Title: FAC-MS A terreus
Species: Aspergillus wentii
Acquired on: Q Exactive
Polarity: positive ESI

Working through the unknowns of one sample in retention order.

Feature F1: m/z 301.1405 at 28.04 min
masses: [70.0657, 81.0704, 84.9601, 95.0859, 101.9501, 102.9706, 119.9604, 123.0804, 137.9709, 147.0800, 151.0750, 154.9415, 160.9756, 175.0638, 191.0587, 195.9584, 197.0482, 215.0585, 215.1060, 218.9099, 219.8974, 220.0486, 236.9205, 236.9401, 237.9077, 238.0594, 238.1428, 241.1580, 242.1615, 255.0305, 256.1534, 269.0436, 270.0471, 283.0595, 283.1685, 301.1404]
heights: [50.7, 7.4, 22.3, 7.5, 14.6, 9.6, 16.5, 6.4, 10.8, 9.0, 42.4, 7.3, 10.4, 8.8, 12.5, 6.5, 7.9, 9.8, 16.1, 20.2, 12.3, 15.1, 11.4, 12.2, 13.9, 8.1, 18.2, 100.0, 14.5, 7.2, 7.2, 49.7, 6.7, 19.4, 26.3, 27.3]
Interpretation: Low-mass fragments fit 147.0800 C10H11O+, 123.0804 C8H11O+, 95.0859 C7H11+. Formula: undetermined. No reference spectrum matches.

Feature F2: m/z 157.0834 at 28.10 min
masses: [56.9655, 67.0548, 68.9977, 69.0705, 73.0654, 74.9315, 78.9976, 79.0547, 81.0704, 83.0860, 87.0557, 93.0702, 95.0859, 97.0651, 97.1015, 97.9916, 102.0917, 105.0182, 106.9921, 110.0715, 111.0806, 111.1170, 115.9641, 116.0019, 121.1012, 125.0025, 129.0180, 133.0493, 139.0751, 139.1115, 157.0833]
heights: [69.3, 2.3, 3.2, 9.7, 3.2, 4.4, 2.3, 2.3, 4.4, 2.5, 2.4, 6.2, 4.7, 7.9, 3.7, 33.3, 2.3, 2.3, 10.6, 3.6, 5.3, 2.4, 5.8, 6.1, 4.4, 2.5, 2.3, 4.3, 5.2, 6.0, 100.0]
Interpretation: Low-mass fragments fit 110.0715 C5H8N3+. Formula: undetermined. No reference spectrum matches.

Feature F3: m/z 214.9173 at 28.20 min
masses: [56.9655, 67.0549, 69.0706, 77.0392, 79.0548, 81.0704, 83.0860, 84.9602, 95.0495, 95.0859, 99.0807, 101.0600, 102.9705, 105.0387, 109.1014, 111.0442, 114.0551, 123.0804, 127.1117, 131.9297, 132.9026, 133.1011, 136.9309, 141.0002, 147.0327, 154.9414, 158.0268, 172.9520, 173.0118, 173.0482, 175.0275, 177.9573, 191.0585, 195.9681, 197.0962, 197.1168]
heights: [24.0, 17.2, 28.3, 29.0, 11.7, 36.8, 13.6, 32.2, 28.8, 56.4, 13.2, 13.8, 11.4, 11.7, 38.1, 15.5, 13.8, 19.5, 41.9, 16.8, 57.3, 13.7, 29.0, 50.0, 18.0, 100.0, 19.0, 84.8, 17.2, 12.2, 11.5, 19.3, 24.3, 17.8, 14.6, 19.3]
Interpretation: Formula: undetermined. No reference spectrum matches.

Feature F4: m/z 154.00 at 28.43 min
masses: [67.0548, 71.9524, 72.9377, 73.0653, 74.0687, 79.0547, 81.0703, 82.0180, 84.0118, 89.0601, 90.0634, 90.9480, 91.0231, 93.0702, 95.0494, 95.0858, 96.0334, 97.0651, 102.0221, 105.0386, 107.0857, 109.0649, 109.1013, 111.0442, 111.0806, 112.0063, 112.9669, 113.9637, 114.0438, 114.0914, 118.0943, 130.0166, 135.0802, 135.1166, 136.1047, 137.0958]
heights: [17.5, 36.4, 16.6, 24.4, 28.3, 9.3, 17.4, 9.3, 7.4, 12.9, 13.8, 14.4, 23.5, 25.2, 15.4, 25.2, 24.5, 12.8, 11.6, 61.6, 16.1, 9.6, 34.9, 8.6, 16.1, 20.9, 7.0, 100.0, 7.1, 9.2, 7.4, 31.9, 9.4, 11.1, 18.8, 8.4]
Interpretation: Formula: undetermined. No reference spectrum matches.

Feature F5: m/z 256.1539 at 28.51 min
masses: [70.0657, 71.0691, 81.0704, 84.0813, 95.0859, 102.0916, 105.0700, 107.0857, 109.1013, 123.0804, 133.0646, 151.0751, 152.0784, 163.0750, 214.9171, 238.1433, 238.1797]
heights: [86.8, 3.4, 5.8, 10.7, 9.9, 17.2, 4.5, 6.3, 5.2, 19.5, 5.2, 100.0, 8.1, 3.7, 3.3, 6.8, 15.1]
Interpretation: Low-mass fragments fit 151.0751 C9H11O2+, 123.0804 C8H11O+, 109.1013 C8H13+, 107.0857 C8H11+, 102.0916 C5H12NO+, 95.0859 C7H11+. Formula: undetermined. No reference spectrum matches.

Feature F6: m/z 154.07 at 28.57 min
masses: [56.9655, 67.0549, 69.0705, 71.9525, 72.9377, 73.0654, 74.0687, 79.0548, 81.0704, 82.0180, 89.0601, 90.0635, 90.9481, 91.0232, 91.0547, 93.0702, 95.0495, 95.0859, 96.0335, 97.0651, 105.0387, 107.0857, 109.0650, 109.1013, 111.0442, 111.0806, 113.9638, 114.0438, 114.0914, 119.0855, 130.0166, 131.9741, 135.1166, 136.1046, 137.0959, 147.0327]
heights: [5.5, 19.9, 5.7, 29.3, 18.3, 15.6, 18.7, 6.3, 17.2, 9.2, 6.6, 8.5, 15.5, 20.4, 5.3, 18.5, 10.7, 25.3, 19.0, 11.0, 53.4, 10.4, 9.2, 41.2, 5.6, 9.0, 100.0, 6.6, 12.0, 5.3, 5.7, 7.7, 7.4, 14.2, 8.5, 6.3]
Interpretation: Low-mass fragments fit 107.0857 C8H11+, 95.0859 C7H11+, 93.0702 C7H9+, 89.0601 C4H9O2+. Formula: undetermined. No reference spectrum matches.

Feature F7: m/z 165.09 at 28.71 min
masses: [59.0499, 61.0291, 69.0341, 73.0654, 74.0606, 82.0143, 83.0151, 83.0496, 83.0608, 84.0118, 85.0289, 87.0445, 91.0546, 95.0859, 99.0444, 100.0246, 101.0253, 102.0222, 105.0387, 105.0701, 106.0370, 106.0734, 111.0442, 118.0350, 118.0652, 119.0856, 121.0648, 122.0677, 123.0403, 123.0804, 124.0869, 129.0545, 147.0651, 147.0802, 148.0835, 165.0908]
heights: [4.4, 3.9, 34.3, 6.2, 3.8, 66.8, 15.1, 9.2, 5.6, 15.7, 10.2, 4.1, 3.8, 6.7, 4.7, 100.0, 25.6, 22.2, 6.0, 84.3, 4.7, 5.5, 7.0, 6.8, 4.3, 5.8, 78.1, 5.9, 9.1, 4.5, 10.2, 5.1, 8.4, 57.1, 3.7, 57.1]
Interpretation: Low-mass fragments fit 124.0869 C6H10N3+, 121.0648 C8H9O+, 119.0856 C9H11+, 111.0442 C6H7O2+, 105.0701 C8H9+, 95.0859 C7H11+. Formula: undetermined. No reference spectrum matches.

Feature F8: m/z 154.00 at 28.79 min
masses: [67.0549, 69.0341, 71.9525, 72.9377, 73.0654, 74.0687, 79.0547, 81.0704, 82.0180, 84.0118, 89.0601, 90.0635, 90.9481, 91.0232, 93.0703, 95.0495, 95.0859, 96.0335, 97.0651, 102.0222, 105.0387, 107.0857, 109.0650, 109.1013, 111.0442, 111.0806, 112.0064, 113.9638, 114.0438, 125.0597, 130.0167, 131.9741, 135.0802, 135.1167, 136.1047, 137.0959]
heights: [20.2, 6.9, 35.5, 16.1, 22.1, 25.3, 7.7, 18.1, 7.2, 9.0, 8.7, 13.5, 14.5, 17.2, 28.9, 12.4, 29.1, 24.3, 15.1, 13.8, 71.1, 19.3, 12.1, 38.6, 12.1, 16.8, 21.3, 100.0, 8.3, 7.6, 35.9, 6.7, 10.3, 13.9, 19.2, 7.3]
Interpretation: Formula: undetermined. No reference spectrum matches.

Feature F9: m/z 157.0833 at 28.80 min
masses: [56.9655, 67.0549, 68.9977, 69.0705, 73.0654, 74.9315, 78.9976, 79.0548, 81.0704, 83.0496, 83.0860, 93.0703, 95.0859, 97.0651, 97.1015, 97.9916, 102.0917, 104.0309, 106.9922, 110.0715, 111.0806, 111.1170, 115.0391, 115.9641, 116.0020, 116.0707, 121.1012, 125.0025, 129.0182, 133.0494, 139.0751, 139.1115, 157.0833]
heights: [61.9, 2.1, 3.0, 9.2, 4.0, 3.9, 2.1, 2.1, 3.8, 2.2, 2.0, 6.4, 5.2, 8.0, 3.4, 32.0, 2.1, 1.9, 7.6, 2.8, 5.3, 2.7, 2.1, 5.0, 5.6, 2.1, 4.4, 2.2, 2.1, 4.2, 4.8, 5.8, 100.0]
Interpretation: Formula: undetermined. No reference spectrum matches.

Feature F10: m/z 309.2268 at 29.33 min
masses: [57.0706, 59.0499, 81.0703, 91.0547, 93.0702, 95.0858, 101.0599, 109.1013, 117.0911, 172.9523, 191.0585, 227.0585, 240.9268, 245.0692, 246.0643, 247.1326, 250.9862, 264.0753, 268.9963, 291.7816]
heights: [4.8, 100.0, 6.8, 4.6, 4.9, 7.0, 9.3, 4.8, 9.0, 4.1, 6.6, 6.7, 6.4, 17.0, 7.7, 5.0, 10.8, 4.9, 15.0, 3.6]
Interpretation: Low-mass fragments fit 117.0911 C6H13O2+, 101.0599 C5H9O2+, 95.0858 C7H11+. Formula: undetermined. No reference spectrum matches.

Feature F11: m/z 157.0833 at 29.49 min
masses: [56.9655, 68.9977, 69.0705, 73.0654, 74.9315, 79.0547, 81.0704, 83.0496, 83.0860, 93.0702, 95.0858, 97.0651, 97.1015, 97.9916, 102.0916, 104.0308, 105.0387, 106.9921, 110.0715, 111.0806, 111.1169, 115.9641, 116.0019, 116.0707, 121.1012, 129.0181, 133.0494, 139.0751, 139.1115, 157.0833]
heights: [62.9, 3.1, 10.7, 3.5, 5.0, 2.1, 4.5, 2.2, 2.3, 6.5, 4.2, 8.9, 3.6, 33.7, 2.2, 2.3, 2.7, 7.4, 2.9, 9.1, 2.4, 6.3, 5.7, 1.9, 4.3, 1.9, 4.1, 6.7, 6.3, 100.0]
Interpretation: Formula: undetermined. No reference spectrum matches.

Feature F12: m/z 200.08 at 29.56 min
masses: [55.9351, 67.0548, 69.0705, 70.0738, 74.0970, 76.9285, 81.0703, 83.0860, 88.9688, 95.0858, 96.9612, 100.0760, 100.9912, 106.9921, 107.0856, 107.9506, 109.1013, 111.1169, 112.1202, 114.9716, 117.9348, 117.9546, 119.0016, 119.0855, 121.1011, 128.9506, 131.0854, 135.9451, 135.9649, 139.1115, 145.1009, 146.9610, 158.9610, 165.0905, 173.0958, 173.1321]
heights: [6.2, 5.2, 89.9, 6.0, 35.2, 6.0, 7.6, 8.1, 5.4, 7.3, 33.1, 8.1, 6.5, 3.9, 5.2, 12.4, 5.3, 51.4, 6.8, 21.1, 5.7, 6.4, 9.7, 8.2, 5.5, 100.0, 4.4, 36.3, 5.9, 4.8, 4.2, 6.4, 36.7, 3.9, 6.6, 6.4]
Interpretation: Low-mass fragments fit 107.0856 C8H11+, 95.0858 C7H11+. Formula: undetermined. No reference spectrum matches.

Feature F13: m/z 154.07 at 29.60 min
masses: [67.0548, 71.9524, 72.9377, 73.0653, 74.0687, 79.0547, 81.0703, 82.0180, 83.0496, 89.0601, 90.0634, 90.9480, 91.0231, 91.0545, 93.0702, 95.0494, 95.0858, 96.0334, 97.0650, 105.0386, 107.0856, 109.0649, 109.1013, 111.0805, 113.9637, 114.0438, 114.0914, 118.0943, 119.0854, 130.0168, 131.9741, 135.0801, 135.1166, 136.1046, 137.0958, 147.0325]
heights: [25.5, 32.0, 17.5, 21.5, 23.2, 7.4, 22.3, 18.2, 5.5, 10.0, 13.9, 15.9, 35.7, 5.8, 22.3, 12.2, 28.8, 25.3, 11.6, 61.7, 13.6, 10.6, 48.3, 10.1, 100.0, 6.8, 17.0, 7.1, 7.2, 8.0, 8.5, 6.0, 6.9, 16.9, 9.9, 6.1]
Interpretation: Low-mass fragments fit 107.0856 C8H11+, 95.0858 C7H11+, 93.0702 C7H9+, 91.0545 C7H7+, 89.0601 C4H9O2+. Formula: undetermined. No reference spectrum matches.

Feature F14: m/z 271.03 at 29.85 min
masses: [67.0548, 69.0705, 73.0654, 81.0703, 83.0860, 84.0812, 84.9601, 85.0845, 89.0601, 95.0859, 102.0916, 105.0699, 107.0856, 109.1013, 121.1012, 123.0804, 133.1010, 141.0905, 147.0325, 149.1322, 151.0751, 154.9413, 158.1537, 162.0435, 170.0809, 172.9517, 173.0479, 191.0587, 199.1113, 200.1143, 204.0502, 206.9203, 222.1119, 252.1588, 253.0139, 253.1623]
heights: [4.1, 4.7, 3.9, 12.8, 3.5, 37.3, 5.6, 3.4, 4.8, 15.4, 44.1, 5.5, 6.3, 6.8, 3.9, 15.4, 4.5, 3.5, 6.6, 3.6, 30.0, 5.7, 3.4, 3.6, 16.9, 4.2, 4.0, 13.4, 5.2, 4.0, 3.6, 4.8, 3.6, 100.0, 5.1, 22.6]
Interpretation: Formula: undetermined. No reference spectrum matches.

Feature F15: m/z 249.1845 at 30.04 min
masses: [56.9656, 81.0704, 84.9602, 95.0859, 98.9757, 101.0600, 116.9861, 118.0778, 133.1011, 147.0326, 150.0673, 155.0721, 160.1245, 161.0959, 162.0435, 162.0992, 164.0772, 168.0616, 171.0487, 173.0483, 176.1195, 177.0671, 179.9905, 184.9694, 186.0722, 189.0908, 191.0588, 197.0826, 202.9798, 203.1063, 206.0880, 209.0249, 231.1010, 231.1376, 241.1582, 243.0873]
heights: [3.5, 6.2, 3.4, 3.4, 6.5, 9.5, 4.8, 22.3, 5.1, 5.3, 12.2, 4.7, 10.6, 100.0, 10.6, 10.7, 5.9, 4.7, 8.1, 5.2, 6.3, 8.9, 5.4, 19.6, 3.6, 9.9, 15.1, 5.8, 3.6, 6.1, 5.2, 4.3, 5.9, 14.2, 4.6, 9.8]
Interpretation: Low-mass fragments fit 133.1011 C10H13+, 101.0600 C5H9O2+. Formula: undetermined. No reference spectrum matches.
